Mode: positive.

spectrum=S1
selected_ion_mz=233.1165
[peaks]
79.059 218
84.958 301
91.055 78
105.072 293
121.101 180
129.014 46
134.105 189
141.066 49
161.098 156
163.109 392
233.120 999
Small ions: 121.101 C9H13+, 91.055 C7H7+. Commonly read as 91.055 (benzyl or tropylium), though other structures fit. Observed at 15.3 min.

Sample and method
Source given for the study: vinegar
MS platform: Agilent 5977B,  TripleTOF5600
Material: commercial vinegar
Project: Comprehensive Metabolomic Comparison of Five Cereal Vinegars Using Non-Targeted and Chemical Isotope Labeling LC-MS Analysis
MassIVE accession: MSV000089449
